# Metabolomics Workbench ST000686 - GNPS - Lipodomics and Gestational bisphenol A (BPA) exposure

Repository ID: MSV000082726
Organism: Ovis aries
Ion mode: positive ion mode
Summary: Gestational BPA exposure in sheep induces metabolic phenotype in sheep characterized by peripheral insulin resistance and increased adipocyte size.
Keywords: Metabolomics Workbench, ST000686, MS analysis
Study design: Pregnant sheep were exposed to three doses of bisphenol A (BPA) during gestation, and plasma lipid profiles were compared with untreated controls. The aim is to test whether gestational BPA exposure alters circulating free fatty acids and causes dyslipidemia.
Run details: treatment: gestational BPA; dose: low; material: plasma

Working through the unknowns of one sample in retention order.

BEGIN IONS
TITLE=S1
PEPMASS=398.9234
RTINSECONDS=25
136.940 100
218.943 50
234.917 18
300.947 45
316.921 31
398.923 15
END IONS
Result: Likely inorganic or metal-containing ion. Confidence 0.80.

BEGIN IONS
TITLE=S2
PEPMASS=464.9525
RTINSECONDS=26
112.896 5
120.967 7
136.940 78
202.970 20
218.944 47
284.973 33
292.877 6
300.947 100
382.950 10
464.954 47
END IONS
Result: Likely inorganic or metal-containing ion. Confidence 0.80.

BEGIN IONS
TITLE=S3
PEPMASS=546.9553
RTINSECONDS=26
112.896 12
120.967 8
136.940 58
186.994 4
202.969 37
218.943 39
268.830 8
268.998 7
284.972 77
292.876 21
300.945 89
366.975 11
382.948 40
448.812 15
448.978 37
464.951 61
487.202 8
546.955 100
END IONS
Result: Likely inorganic or metal-containing ion. Confidence 0.80.

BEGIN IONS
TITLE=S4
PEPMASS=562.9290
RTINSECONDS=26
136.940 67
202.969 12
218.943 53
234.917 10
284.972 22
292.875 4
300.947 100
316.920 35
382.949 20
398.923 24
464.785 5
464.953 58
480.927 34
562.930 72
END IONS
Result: Likely inorganic or metal-containing ion. Confidence 0.80.

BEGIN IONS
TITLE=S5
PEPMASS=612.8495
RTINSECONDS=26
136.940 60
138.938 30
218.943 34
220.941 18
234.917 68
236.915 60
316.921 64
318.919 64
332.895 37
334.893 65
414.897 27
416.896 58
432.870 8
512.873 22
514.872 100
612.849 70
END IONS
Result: Likely inorganic or metal-containing ion. Confidence 0.80.

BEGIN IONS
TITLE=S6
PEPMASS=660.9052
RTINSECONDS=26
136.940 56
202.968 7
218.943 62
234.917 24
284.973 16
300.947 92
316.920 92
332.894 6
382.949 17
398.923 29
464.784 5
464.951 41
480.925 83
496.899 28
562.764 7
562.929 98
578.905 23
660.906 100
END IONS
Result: Likely inorganic or metal-containing ion. Confidence 0.80.

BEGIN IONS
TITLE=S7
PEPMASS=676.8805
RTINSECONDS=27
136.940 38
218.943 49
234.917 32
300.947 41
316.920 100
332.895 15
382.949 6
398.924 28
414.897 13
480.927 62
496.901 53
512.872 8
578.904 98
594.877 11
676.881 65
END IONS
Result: Likely inorganic or metal-containing ion. Confidence 0.80.

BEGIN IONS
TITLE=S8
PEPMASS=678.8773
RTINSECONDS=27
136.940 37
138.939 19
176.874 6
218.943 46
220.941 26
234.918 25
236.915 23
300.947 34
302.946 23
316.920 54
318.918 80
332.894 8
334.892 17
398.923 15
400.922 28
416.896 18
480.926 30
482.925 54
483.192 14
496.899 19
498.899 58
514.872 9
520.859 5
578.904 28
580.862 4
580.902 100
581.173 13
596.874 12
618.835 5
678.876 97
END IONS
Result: Likely inorganic or metal-containing ion. Confidence 0.80.

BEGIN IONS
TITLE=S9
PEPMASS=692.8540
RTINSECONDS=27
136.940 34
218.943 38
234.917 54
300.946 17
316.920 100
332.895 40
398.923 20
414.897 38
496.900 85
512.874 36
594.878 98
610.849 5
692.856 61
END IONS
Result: Likely inorganic or metal-containing ion. Confidence 0.80.

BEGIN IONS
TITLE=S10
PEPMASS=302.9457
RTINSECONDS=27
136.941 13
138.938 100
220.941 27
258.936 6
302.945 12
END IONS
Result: Likely inorganic or metal-containing ion. Confidence 0.80.

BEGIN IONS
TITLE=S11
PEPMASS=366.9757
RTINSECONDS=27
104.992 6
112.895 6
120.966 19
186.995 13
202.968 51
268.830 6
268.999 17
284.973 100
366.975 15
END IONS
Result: Likely inorganic or metal-containing ion. Confidence 0.80.

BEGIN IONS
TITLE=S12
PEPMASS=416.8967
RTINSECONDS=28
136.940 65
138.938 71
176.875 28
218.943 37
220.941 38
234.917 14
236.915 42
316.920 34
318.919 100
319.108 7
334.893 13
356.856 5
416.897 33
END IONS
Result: Likely inorganic or metal-containing ion. Confidence 0.80.

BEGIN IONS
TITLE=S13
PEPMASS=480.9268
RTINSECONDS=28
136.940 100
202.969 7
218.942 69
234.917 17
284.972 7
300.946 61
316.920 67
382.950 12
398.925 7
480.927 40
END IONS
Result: Likely inorganic or metal-containing ion. Confidence 0.80.

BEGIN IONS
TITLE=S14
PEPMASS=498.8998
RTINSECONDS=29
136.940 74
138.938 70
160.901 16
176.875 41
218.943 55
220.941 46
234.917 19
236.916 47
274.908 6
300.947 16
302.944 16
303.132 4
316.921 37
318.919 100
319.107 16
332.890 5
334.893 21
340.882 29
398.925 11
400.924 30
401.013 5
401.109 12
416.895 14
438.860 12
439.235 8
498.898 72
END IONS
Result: Likely inorganic or metal-containing ion. Confidence 0.80.

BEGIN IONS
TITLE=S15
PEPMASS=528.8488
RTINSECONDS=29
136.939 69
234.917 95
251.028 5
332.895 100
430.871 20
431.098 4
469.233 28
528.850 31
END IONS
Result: Likely inorganic or metal-containing ion. This scan alone may not settle the call. Confidence 0.76.
